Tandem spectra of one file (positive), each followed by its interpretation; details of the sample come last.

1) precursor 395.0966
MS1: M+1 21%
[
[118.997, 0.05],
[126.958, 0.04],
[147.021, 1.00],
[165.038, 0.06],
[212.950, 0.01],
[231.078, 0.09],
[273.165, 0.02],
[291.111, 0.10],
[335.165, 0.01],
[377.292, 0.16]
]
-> Composition C18H19O10+; not identified further. This scan alone may not settle the call. Much of the strong signal is not assigned to this ion. Retention time: 3536 s. Collision energy 35.

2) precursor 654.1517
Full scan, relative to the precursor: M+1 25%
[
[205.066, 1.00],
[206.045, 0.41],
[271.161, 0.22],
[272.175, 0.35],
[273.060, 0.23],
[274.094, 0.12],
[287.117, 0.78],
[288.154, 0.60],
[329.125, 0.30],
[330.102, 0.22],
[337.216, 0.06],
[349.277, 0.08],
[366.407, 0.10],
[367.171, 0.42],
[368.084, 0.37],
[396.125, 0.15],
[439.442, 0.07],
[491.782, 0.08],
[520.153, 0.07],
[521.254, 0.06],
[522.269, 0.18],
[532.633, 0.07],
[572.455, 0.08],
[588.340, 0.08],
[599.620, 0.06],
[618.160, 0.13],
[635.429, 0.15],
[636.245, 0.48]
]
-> Ranked ion formulas (unconfirmed): C32H29N3NaO9S+, score 0.08. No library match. Retention time: 3670 s. Collision energy 35.

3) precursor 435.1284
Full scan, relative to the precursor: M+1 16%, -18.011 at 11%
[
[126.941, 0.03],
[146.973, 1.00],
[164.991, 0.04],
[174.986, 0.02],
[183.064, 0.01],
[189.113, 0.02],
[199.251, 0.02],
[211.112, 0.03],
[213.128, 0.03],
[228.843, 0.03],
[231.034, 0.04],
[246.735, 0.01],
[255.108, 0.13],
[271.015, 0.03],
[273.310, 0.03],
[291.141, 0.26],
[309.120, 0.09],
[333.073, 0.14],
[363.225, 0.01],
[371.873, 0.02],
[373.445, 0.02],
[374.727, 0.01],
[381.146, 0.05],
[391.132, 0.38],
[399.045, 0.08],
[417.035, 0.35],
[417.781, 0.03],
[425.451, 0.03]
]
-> Composition C21H23O10+; not identified further. Another ion of the same compound would help confirm this. Much of the strong signal is not assigned to this ion. Retention time: 3395 s. Collision energy 35.

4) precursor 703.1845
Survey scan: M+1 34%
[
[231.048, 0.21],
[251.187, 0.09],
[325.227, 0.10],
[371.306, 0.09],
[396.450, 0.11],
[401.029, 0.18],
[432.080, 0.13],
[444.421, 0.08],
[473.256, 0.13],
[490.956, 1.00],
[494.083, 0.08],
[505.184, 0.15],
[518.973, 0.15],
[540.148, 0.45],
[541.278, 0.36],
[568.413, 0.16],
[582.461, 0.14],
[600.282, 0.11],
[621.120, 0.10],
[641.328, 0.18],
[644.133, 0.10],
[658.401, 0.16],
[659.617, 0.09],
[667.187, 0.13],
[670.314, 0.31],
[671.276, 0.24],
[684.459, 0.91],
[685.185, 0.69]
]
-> Tentative composition C31H36NaO17+. Much of the strong signal is not assigned to this ion. Retention time: 3566 s. Collision energy 35.

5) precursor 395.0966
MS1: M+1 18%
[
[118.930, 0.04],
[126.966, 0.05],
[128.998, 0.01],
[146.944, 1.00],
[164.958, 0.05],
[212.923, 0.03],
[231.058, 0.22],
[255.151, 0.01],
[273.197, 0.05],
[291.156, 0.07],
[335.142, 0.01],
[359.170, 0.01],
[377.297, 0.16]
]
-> Composition C18H19O10+; not identified further. This scan alone may not settle the call. Much of the strong signal is not assigned to this ion. Retention time: 3604 s. Collision energy 35.

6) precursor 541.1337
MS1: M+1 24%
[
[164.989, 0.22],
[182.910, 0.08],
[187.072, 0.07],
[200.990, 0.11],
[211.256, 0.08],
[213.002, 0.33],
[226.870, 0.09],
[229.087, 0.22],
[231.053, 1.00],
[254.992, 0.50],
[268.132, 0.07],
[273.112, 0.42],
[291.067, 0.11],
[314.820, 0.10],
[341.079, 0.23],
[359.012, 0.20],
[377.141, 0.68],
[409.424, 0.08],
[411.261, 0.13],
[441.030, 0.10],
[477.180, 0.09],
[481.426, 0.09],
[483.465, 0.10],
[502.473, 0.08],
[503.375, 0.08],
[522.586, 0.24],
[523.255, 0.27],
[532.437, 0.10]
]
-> Ranked ion formulas (unconfirmed): C19H31N2O12P2+, score 0.12. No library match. Retention time: 3886 s. Collision energy 35.

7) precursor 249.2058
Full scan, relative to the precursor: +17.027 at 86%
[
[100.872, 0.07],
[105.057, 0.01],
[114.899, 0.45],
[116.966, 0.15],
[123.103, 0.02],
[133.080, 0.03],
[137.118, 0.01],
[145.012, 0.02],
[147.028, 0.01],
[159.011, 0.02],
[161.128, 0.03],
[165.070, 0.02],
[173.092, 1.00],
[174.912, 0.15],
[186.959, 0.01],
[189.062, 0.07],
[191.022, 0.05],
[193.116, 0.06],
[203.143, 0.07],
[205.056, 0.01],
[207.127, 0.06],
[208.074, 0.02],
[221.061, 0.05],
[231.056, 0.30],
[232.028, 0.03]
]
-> Composition C13H29O4+; not identified further. This scan alone may not settle the call. Much of the strong signal is not assigned to this ion. Retention time: 3696 s. Collision energy 35.

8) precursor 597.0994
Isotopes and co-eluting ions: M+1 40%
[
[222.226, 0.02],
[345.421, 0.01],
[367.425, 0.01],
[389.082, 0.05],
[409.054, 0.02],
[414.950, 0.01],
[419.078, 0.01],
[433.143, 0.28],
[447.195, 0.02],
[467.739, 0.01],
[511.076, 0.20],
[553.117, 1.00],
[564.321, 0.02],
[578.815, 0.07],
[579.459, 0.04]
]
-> Ranked ion formulas (unconfirmed): C19H27N4O14P2+, score 0.68. If right, neutral C19H26N4O14P2, [M+H]+. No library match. Retention time: 3358 s. Collision energy 35.

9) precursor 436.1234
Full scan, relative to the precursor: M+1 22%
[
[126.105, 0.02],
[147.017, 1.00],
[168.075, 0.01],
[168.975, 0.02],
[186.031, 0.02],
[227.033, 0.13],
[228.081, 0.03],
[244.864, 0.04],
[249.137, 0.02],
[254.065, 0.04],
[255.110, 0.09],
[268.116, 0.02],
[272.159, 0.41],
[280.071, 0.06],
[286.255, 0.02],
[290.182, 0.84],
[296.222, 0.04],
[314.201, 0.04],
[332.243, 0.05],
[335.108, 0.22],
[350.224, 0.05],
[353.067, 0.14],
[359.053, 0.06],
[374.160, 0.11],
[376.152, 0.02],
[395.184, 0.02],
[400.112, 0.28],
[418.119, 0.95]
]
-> Composition C20H22NO10+; not identified further. Another ion of the same compound would help confirm this. Much of the strong signal is not assigned to this ion. Retention time: 3418 s. Collision energy 35.

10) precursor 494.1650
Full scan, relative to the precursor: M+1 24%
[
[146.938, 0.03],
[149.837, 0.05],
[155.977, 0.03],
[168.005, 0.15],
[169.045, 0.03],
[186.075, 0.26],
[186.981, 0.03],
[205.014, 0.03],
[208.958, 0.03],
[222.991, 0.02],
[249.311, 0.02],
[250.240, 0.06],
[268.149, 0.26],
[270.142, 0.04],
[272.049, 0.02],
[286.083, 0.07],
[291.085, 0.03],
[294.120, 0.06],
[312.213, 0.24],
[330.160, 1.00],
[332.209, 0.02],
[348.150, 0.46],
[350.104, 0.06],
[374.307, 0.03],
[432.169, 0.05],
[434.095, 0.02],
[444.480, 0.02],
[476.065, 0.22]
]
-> Ranked ion formulas (unconfirmed): C19H34N3O6P2S+, score 0.23. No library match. Retention time: 3552 s. Collision energy 35.

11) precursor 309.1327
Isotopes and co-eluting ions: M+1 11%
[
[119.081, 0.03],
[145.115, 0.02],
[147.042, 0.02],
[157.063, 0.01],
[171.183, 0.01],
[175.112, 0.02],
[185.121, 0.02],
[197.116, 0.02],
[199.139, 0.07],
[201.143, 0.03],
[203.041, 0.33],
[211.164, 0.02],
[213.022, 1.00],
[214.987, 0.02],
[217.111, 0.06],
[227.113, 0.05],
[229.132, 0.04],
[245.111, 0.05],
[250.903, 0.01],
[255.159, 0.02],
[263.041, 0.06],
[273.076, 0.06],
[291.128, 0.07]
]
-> Composition C16H21O6+; not identified further. This scan alone may not settle the call. Much of the strong signal is not assigned to this ion. Retention time: 3617 s. Collision energy 35.

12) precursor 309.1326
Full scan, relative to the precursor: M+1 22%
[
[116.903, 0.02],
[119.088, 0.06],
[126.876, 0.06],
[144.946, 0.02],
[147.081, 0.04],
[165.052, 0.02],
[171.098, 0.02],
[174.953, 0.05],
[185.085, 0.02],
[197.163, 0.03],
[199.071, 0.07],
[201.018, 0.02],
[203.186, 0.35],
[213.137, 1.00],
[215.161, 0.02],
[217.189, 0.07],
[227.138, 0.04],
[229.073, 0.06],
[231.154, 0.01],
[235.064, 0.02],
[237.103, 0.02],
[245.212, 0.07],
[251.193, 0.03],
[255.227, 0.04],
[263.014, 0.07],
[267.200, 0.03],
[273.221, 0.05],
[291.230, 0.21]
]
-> Composition C16H21O6+; not identified further. This scan alone may not settle the call. Much of the strong signal is not assigned to this ion. Retention time: 3723 s. Collision energy 35.

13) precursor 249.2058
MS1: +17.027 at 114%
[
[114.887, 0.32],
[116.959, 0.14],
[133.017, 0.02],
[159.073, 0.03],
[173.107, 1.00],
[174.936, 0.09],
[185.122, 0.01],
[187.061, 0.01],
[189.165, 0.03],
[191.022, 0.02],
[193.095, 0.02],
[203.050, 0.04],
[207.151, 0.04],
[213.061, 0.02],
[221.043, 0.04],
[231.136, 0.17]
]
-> Composition C13H29O4+; not identified further. This scan alone may not settle the call. Much of the strong signal is not assigned to this ion. Retention time: 3888 s. Collision energy 35.

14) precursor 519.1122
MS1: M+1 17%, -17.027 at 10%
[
[271.060, 1.00] C15H11O5+,
[433.024, 0.21],
[475.151, 0.03],
[501.049, 0.04]
]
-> [M+H]+ of C24H22O13; a weak lead is O=C(O)CC(=O)OCC1OC(Oc2cc(O)c3c(=O)cc(-c4ccc(O)cc4)oc3c2)C(O)C(O)C1O or something close to it. Retention time: 3319 s. Collision energy 35.

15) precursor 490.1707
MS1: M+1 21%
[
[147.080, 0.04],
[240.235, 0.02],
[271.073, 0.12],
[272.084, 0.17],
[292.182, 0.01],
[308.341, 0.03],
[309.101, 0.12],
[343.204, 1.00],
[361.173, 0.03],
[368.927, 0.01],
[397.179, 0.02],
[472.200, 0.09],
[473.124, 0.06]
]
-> No formula scored well. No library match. Retention time: 3358 s. Collision energy 35.

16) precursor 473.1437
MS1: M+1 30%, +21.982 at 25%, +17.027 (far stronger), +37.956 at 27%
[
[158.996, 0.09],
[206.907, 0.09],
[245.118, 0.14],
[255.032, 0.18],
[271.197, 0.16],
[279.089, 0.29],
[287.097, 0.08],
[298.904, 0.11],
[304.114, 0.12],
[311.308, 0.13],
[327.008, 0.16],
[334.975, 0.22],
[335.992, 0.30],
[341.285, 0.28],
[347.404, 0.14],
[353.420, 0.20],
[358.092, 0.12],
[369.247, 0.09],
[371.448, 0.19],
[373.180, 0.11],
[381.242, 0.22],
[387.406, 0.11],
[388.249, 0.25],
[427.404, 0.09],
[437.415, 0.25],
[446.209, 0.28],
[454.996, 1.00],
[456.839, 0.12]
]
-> Tentative composition C24H25O10+. Another ion of the same compound would help confirm this. Much of the strong signal is not assigned to this ion. Retention time: 3303 s. Collision energy 35.

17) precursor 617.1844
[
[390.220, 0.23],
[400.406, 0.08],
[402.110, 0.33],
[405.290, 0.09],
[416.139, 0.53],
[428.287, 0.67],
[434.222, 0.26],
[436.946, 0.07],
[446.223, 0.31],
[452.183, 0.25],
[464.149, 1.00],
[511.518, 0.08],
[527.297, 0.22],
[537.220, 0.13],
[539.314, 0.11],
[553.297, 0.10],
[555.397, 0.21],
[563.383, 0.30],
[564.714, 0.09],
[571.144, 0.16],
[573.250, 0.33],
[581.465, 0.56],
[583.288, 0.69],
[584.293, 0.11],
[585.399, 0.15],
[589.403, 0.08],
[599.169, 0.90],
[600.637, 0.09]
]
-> No formula scored well. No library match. The spectrum may be mixed. Retention time: 3627 s. Collision energy 35.

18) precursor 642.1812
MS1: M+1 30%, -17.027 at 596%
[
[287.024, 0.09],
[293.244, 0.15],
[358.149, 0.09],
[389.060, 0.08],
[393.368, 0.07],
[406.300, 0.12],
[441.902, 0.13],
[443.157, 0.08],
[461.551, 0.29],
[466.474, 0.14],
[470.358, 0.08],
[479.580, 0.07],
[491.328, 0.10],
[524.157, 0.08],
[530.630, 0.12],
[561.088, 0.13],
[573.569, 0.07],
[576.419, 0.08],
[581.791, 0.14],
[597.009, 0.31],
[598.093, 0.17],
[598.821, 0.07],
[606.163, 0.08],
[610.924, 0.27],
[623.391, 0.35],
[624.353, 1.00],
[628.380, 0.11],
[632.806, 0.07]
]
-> Tentative composition C31H32NO14+. Another ion of the same compound would help confirm this. Much of the strong signal is not assigned to this ion. Retention time: 3286 s. Collision energy 35.

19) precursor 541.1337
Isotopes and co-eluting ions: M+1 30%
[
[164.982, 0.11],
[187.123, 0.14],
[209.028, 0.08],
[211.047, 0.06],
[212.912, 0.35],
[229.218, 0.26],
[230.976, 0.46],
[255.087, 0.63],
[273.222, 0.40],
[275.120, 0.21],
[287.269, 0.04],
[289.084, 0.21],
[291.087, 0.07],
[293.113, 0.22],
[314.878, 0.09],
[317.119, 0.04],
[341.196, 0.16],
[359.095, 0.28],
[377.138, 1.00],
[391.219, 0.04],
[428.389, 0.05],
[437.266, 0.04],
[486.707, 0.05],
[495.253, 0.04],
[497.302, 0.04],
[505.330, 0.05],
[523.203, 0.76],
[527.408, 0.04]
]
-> Tentative composition C27H25O12+. Another ion of the same compound would help confirm this. Much of the strong signal is not assigned to this ion. Retention time: 3426 s. Collision energy 35.

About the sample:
Listed for the study as a whole: Petroselinum crispum, blank sample
Mass spectrometer: LTQ-FT (Thermo Fisher Scientific)
This injection: cultivar: Paramount; organism: Petroselinum crispum; treatment: greenhouse grown, 34S labeled; tissue: shoot
Study: LC-MS analysis of parsley
Repository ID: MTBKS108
